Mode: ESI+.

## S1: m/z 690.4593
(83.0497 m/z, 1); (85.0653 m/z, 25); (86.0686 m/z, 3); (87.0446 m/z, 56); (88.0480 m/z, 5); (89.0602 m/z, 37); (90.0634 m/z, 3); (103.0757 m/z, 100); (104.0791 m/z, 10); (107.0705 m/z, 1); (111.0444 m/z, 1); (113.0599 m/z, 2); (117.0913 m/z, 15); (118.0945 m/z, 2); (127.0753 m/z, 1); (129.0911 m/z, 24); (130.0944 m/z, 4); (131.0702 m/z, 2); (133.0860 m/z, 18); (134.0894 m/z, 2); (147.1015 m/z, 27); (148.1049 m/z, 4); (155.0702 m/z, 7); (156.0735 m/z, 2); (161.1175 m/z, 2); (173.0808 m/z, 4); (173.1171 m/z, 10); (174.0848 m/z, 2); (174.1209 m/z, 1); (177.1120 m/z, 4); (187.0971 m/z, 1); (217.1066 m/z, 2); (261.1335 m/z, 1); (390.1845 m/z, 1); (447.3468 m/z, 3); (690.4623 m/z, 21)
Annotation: Best ion formula, uncertain: C32H68NO14+. Confidence 0.52. tR 3.7 min.
Annotated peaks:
690.4623 C32H68NO14+ (precursor)
177.1120 C8H17O4+
173.1171 C9H17O3+
147.1015 C7H15O3+
129.0911 C7H13O2+
117.0913 C6H13O2+
103.0757 C5H11O2+
89.0602 C4H9O2+
87.0446 C4H7O2+
85.0653 C5H9O+

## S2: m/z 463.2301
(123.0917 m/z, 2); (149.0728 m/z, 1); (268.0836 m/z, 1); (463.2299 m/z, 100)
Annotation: Best ion formula, uncertain: C20H40KO9+. Another ion of the same compound would help confirm this. tR 3.7 min.

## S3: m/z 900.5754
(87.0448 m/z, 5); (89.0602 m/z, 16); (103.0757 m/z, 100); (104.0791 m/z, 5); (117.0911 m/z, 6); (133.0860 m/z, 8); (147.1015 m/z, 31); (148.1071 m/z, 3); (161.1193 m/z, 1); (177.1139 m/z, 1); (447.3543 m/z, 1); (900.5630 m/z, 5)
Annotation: Ion C40H86NO20+, likely [M+NH4]+ of C40H82O20; structure open. Confidence 0.80. tR 3.6 min.
Annotated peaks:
147.1015 C7H15O3+
117.0911 C6H13O2+
103.0757 C5H11O2+
89.0602 C4H9O2+
87.0448 C4H7O2+
Possible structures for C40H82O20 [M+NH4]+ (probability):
COCCOCCOCCOCCOCCOCCOCCOCCOCCOCCOCCOCCOCCOCCOCCOCCOCCOCCOCCOC (in silico) (0.17)
none of these (0.83)

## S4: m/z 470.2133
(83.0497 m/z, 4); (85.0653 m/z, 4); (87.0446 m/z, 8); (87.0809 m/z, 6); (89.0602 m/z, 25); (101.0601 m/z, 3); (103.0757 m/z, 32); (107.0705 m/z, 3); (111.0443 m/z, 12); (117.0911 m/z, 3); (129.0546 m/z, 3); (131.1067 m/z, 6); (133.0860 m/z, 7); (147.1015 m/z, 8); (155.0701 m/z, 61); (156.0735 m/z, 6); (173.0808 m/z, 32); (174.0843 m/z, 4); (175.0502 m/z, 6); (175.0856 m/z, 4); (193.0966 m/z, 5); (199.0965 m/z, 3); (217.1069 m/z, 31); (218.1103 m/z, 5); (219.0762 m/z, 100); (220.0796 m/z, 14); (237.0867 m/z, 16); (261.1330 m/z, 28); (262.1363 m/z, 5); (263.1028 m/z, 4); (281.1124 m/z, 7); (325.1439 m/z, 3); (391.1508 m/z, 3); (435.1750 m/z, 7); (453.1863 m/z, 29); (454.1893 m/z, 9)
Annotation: Formula candidates: C21H32N3O9+, score 0.88. Under C21H32N3O9+: main product ions: 453.1863 C21H29N2O9+, 237.0867 C11H13N2O4+, 219.0762 C11H11N2O3+, 217.1069 C10H17O5+, 175.0502 C9H7N2O2+, 147.1015 C7H15O3+, 131.1067 C7H15O2+, 111.0443 C6H7O2+, 103.0757 C5H11O2+, 89.0602 C4H9O2+, 87.0809 C5H11O+, 87.0446 C4H7O2+. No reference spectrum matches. tR 3.7 min.

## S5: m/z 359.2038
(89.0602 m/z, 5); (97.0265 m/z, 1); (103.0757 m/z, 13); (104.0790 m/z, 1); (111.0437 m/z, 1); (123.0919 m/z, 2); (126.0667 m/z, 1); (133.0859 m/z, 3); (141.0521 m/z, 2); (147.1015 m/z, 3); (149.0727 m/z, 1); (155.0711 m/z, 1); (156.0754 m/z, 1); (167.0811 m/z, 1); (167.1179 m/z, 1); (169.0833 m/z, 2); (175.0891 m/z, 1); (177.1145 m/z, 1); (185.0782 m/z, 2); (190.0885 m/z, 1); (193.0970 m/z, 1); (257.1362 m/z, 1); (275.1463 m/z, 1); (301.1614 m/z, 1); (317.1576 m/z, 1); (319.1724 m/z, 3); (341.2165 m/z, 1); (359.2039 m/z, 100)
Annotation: Ion C16H32NaO7+, likely [M+Na]+ of C16H32O7; structure open. Class: Organooxygen compounds. Confidence 0.82. tR 3.7 min.
Annotated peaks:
359.2039 C16H32NaO7+ (precursor)
319.1724 C13H28NaO7+ (loss of C3H4)
317.1576 C13H26NaO7+ (loss of C3H6)
275.1463 C11H24NaO6+ (loss of C5H8O)
257.1362 C11H22NaO5+
185.0782 C7H14NaO4+
169.0833 C7H14NaO3+
147.1015 C7H15O3+
141.0521 C5H10NaO3+
111.0437 C6H7O2+
103.0757 C5H11O2+
97.0265 C3H6NaO2+
89.0602 C4H9O2+

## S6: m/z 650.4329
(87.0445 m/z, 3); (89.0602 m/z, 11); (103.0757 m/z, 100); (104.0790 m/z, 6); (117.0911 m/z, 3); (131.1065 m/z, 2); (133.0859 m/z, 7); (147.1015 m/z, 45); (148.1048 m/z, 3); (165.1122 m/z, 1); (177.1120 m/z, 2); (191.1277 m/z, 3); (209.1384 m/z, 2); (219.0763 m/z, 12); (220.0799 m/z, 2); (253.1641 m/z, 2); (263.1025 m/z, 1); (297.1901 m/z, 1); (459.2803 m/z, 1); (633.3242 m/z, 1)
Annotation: Ion C29H64NO14+, likely [M+NH4]+ of C29H60O14; structure open. Class: Organooxygen compounds. Confidence 0.84. tR 3.7 min.
Annotated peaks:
147.1015 C7H15O3+
103.0757 C5H11O2+
89.0602 C4H9O2+
Possible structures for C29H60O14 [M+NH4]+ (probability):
CCOCCOCCOCCOCCOCCOCCOCCOCCOCCOCCOCCOCCOCCOC (0.23)
none of these (0.77)

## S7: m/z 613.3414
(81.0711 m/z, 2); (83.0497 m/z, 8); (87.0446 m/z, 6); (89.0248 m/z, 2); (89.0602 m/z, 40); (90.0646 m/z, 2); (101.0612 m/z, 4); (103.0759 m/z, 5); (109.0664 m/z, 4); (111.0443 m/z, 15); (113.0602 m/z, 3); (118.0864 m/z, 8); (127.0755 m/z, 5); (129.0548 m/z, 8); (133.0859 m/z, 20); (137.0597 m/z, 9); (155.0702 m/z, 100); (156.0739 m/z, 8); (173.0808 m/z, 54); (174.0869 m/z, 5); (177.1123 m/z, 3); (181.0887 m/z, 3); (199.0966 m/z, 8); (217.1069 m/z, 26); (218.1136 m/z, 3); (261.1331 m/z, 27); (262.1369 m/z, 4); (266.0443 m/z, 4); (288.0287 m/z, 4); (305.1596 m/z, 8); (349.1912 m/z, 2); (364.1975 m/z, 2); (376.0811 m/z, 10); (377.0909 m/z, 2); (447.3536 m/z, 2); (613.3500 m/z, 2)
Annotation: Ion C28H53O14+, likely [M+H]+ of C28H52O14; structure open. Confidence 0.89. tR 3.7 min.
Annotated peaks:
613.3500 C28H53O14+ (precursor)
305.1596 C14H25O7+
261.1331 C12H21O6+
217.1069 C10H17O5+
199.0966 C10H15O4+
137.0597 C8H9O2+
129.0548 C6H9O3+
127.0755 C7H11O2+
111.0443 C6H7O2+
103.0759 C5H11O2+
89.0602 C4H9O2+
87.0446 C4H7O2+
83.0497 C5H7O+

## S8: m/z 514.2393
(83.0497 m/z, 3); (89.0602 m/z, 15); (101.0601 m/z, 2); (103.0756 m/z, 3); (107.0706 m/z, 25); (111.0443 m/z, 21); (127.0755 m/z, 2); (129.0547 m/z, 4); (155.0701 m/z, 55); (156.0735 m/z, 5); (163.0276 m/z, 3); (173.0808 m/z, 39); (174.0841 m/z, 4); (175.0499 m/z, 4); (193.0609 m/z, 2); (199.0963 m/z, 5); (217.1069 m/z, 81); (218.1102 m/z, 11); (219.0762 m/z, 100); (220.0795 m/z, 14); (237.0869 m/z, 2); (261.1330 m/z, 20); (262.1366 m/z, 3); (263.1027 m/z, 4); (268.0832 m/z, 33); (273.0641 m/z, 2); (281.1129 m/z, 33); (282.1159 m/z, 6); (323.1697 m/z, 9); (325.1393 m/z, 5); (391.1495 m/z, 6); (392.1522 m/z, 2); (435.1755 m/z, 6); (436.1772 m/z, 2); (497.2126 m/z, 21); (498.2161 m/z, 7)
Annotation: Best ion formula, uncertain: C23H36N3O10+. Confidence 0.53. tR 3.7 min.
Annotated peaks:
497.2126 C23H33N2O10+ (loss of NH3)
435.1755 C21H27N2O8+ (loss of C2H9NO2)
325.1393 C15H21N2O6+
281.1129 C13H17N2O5+
268.0832 C12H14NO6+
263.1027 C13H15N2O4+
219.0762 C11H11N2O3+
217.1069 C10H17O5+
199.0963 C10H15O4+
111.0443 C6H7O2+
107.0706 C4H11O3+
89.0602 C4H9O2+

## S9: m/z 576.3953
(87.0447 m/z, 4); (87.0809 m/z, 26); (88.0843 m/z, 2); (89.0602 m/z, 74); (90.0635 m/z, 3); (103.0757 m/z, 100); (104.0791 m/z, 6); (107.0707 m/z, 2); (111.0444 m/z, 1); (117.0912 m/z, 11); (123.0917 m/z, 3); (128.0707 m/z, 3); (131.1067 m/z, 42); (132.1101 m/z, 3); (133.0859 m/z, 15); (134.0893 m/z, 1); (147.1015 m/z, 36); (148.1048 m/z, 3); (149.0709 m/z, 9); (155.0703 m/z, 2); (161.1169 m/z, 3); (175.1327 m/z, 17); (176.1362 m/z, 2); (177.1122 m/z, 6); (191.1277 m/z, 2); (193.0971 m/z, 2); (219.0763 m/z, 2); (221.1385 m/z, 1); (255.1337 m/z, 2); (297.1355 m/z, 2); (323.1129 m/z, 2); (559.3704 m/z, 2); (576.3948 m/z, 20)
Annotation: Ion C26H58NO12+, likely [M+NH4]+ of C26H54O12; structure open. Class: Organooxygen compounds. Confidence 0.72. tR 3.7 min.
Annotated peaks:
576.3948 C26H58NO12+ (precursor)
177.1122 C8H17O4+
175.1327 C9H19O3+
147.1015 C7H15O3+
131.1067 C7H15O2+
117.0912 C6H13O2+
103.0757 C5H11O2+
89.0602 C4H9O2+
87.0809 C5H11O+
87.0447 C4H7O2+
Possible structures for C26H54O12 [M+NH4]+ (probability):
COCCOCCOCCOCCOCCOCCOCCOCCOCCOCCOCCOC(C)C (0.28)
CCCOCCOCCOCCOCCOCCOCCOCCOCCOCCOCCOCCOC (0.10)
CCOCCOCCOCCOCCOCCOCCOCCOCCOCCOCCOCCOCC (0.03)
none of these (0.59)

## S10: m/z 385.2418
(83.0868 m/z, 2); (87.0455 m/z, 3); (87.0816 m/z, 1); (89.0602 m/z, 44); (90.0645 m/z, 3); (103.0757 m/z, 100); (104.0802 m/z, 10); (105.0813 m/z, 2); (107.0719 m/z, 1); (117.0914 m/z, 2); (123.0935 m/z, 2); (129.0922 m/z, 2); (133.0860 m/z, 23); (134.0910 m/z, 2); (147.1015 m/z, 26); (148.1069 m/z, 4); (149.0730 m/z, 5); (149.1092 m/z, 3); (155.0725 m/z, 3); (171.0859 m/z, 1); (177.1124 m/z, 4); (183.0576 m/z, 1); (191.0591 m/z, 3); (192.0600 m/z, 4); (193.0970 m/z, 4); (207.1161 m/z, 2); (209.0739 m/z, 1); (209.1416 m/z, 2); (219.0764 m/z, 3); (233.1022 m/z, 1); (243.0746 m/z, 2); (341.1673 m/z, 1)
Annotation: [M+H]+ of C17H36O9; best candidate, uncertain: COCCOCCOCCOCCOCCOCCOCCOCCO. Class: Organooxygen compounds. Confidence 0.52. tR 3.6 min.
Annotated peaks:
147.1015 C7H15O3+
103.0757 C5H11O2+
89.0602 C4H9O2+
Possible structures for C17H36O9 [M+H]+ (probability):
COCCOCCOCCOCCOCCOCCOCCOCCO (0.52)
none of these (0.48)

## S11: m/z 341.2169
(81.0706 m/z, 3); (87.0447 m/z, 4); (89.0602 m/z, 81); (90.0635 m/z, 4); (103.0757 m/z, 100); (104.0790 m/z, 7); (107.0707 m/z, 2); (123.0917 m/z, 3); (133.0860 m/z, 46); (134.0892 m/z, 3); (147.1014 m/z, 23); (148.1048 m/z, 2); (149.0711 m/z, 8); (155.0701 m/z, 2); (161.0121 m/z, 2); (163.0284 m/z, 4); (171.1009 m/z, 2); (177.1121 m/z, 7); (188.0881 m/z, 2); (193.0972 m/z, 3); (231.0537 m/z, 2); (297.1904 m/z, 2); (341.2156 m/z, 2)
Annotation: [M+H]+ of C15H32O8; a weak lead is COCCOCCOCCOCCOCCOCCOCCO or something close to it. Class: Organooxygen compounds. Confidence 0.52. tR 3.6 min.
Annotated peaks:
341.2156 C15H33O8+ (precursor)
177.1121 C8H17O4+
147.1014 C7H15O3+
103.0757 C5H11O2+
89.0602 C4H9O2+
Possible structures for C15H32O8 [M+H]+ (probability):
COCCOCCOCCOCCOCCOCCOCCO (0.50)
none of these (0.50)

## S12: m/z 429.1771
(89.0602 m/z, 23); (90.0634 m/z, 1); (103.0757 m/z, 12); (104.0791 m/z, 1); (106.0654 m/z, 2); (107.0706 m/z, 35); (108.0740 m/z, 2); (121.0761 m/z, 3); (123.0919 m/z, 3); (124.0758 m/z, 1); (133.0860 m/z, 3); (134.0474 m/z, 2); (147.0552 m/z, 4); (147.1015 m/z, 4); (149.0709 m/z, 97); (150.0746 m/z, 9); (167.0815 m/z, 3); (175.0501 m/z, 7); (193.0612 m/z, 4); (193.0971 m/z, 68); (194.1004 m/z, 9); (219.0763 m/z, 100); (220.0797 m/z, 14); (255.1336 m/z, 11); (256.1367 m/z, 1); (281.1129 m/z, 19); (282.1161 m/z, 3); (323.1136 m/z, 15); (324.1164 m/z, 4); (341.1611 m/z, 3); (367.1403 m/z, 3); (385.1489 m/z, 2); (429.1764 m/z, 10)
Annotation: Best ion formula, uncertain: C21H25N4O6+. Confidence 0.56. tR 3.6 min.
Annotated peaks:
429.1764 C21H25N4O6+ (precursor)
323.1136 C17H15N4O3+
281.1129 C13H17N2O5+
255.1336 C12H19N2O4+
219.0763 C11H11N2O3+
193.0971 C10H13N2O2+
175.0501 C9H7N2O2+
149.0709 C8H9N2O+
107.0706 C4H11O3+
103.0757 C5H11O2+
Possible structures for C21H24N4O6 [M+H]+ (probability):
Cc1ccc(NC(=O)Nc2ccc(C)c(NC(=O)OCCOCCO)c2)cc1N=C=O (in silico) (0.14)
none of these (0.86)

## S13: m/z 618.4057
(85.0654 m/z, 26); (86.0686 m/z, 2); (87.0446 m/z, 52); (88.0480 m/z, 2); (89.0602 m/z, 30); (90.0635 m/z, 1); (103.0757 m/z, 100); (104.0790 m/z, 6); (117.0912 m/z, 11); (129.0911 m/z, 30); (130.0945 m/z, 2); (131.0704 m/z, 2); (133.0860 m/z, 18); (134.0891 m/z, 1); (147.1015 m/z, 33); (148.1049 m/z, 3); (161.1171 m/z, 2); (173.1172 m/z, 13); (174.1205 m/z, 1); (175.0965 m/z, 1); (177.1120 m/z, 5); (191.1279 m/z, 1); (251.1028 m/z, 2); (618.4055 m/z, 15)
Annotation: [M+NH4]+ of C28H56O13; best candidate, uncertain: C=CCOCCOCCOCCOCCOCCOCCOCCOCCOCCOCCOCCOCCOC. Confidence 0.58. tR 3.6 min.
Annotated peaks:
618.4055 C28H60NO13+ (precursor)
177.1120 C8H17O4+
173.1172 C9H17O3+
147.1015 C7H15O3+
129.0911 C7H13O2+
117.0912 C6H13O2+
103.0757 C5H11O2+
89.0602 C4H9O2+
87.0446 C4H7O2+
85.0654 C5H9O+
Possible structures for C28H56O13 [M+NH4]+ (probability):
C=CCOCCOCCOCCOCCOCCOCCOCCOCCOCCOCCOCCOCCOC (0.58)
COCCOCCOCCOCCOCCOCCOCCOCCOCCOCCOCCOC1CCCCO1 (0.05)
C=COCCCOCCOCCOCCOCCOCCOCCOCCOCCOCCOCCOCCOC (0.03)
none of these (0.34)

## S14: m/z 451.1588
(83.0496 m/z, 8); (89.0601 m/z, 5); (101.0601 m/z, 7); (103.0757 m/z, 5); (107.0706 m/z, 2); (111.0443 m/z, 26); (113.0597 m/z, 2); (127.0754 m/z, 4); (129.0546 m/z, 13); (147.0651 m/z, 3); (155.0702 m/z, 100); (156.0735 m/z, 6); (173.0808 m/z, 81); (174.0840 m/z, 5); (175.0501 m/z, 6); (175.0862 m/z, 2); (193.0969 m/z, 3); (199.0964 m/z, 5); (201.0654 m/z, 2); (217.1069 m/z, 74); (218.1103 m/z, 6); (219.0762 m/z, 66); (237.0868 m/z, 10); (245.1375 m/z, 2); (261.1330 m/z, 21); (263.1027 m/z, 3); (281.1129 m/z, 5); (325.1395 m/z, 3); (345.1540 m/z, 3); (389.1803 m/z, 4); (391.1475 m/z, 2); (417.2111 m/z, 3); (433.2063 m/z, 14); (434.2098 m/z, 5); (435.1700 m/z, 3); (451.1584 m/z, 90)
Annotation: Small ions: 101.0601 C5H9O2+, 89.0601 C4H9O2+, 83.0496 C5H7O+. Formula candidates: C21H22F3N4O4+, score 0.11. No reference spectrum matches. tR 3.6 min.

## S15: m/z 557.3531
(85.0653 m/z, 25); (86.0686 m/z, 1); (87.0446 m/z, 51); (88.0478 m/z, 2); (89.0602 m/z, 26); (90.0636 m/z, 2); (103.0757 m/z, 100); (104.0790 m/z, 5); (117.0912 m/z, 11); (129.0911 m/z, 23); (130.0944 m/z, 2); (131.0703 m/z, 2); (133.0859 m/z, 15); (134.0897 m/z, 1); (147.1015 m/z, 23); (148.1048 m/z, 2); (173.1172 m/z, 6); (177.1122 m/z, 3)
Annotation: [M+H]+ of C26H52O12; best candidate, uncertain: C=CCOCCOCCOCCOCCOCCOCCOCCOCCOCCOCCOCCOC. Class: Organooxygen compounds. Confidence 0.61. tR 3.6 min.
Annotated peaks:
173.1172 C9H17O3+
147.1015 C7H15O3+
129.0911 C7H13O2+
117.0912 C6H13O2+
103.0757 C5H11O2+
89.0602 C4H9O2+
87.0446 C4H7O2+
85.0653 C5H9O+
Possible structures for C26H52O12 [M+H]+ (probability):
C=CCOCCOCCOCCOCCOCCOCCOCCOCCOCCOCCOCCOC (0.61)
COCCOCCOCCOCCOCCOCCOCCOCCOCCOCCOC1CCCCO1 (0.06)
C=COCCCOCCOCCOCCOCCOCCOCCOCCOCCOCCOCCOC (0.03)
none of these (0.30)

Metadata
Sample origin: Homo sapiens
Instrument: Q Exactive
Study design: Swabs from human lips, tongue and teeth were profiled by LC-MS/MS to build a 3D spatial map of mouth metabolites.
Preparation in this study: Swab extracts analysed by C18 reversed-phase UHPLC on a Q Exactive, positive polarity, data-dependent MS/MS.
Method: C18 RP-UHPLC, Q Exactive, positive mode
Material: mouth swab
Dataset: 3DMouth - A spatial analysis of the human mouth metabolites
